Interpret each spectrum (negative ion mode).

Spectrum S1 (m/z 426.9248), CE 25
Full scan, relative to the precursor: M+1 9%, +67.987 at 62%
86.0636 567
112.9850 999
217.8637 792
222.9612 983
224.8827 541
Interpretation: Reads as inorganic or metal-containing ion. Retention time: 18.7 min.

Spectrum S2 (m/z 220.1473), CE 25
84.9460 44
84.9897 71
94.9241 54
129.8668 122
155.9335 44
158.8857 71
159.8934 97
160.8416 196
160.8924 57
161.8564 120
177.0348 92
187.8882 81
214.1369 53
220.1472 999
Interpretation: Reads as inorganic or metal-containing ion. The spectrum may be mixed. Retention time: 18.7 min.

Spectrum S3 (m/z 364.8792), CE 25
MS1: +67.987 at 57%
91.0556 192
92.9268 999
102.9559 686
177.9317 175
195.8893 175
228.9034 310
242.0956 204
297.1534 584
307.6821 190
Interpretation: Reads as inorganic or metal-containing ion. A better scan would help confirm this. Retention time: 18.8 min.

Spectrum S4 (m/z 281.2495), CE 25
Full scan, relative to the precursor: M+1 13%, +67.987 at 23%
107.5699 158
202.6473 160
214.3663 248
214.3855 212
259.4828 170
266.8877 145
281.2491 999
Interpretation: Tentative composition C18H33O2-. Possibly formed in the source. Retention time: 18.9 min.

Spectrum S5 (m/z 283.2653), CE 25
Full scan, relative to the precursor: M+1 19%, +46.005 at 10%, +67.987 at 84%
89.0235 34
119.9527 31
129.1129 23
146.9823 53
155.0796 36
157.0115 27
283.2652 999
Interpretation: Tentative composition C18H35O2-. Retention time: 18.9 min.

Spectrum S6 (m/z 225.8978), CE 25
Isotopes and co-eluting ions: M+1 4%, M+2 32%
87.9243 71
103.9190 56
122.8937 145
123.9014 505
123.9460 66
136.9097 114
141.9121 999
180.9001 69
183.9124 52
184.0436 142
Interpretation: Reads as inorganic or metal-containing ion. Retention time: 19.1 min.

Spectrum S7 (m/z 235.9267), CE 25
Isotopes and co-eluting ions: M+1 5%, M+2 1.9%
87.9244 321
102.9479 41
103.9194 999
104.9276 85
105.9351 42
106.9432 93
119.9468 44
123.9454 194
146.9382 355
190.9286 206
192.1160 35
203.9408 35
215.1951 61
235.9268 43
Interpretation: Reads as inorganic or metal-containing ion. Retention time: 19.1 min.

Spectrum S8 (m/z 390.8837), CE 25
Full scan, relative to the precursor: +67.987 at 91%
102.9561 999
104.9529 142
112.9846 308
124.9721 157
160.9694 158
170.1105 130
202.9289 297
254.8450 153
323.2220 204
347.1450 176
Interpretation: Reads as inorganic or metal-containing ion. Retention time: 19.2 min.

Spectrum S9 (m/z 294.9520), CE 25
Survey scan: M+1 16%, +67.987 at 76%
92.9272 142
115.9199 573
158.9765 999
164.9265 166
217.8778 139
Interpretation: Reads as inorganic or metal-containing ion. Retention time: 19.3 min.

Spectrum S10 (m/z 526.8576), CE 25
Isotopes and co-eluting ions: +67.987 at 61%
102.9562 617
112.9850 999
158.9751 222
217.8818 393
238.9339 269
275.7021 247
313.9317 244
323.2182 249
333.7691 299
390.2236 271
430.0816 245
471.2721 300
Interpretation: Reads as inorganic or metal-containing ion. Retention time: 19.5 min.

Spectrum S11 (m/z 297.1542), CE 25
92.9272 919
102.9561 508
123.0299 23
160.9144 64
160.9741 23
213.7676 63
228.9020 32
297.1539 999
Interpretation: Reads as inorganic or metal-containing ion. The spectrum may be mixed. Retention time: 19.5 min.

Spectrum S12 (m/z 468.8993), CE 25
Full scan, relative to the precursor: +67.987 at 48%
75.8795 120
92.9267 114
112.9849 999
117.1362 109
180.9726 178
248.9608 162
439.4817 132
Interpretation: Probably not a sample metabolite as such: salt cluster ion, C7H3O10F6Na3K-. Retention time: 19.7 min.

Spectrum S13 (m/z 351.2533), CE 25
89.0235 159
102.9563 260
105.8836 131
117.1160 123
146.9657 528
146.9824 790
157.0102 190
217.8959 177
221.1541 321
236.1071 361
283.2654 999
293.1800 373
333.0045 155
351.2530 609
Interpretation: Tentative composition C19H36NaO4-. This ion alone may not settle the call. Some main peaks are unassigned, so the spectrum may be mixed. The spectrum may be mixed. Retention time: 19.7 min.

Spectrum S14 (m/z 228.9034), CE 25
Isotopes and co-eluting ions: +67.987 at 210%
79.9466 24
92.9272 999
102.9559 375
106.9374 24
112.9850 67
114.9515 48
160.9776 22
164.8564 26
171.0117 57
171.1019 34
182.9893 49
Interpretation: Reads as inorganic or metal-containing ion. Retention time: 19.8 min.

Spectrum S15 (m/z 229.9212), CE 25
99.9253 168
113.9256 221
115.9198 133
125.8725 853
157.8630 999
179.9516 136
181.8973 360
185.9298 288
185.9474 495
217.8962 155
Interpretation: Reads as inorganic or metal-containing ion. The spectrum may be mixed. Retention time: 19.8 min.

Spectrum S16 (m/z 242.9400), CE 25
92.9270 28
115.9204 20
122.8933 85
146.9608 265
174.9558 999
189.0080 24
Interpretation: Reads as inorganic or metal-containing ion. Retention time: 19.9 min.

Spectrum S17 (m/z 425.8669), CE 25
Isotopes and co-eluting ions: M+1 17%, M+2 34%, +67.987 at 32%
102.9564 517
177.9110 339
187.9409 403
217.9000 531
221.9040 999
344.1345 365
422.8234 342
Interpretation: Reads as inorganic or metal-containing ion. Retention time: 20.1 min.

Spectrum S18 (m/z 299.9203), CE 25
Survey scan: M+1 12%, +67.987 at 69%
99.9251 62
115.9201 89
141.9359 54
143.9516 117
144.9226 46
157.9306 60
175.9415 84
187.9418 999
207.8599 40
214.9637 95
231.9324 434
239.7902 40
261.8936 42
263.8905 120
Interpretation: Reads as inorganic or metal-containing ion. Retention time: 20.1 min.

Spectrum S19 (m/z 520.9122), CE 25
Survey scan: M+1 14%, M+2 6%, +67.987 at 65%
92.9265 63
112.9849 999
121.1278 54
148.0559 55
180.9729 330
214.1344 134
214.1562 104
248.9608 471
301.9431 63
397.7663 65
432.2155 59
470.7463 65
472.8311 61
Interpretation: Reads as inorganic or metal-containing ion. Retention time: 20.1 min.

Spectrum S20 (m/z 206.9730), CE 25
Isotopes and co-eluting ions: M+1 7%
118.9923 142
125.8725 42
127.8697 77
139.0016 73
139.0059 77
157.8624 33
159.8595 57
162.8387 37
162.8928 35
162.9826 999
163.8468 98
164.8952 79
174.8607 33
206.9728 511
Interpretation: Reads as inorganic or metal-containing ion. Retention time: 20.1 min.

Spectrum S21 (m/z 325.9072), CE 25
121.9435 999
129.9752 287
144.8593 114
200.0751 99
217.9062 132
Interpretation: Reads as inorganic or metal-containing ion. The spectrum may be mixed. Retention time: 20.2 min.

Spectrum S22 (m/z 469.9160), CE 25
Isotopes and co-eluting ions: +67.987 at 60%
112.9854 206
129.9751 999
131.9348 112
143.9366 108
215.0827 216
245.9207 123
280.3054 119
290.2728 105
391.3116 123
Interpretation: Reads as inorganic or metal-containing ion. Retention time: 20.2 min.

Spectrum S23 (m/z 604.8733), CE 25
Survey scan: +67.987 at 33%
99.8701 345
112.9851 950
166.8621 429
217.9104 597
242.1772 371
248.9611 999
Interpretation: Reads as inorganic or metal-containing ion. Retention time: 20.3 min.

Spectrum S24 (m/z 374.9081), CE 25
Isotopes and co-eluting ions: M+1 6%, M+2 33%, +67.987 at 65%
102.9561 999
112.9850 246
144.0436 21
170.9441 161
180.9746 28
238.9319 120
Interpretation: Probably not a sample metabolite as such: salt cluster ion, C5H5O10ClNa5-. Retention time: 20.4 min.

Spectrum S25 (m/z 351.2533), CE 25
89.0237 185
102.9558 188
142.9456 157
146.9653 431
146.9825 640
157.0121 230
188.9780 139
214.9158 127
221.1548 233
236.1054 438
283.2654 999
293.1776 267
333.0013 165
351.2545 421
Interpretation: Tentative composition C19H36NaO4-. This ion alone may not settle the call. Some main peaks are unassigned, so the spectrum may be mixed. The spectrum may be mixed. Retention time: 20.5 min.

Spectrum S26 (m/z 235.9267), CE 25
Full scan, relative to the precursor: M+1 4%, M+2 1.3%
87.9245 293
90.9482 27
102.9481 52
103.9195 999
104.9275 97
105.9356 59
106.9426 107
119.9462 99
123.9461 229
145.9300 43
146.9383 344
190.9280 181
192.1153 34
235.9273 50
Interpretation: Reads as inorganic or metal-containing ion. Retention time: 20.6 min.

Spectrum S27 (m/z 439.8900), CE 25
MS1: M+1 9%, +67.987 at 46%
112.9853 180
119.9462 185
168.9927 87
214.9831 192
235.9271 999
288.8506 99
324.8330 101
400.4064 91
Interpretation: Reads as inorganic or metal-containing ion. A better scan would help confirm this. Retention time: 20.8 min.

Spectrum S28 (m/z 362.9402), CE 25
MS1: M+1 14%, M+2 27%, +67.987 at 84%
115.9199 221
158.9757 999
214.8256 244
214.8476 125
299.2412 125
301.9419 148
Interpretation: Reads as inorganic or metal-containing ion. Retention time: 20.9 min.

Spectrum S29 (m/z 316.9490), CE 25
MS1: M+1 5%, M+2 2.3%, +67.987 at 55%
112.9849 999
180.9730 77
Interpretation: Probably not a sample metabolite as such: salt cluster ion, C5HO6F6Na2-. Retention time: 21.0 min.

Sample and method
Organism: Homo sapiens
Mass spectrometer: ABI Sciex 6600 TripleTOF
Study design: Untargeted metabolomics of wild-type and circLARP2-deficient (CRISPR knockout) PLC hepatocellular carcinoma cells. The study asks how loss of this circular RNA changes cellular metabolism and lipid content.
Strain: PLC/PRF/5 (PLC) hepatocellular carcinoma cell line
Genotype: circLARP2 knockout
Material: Cultured cells
This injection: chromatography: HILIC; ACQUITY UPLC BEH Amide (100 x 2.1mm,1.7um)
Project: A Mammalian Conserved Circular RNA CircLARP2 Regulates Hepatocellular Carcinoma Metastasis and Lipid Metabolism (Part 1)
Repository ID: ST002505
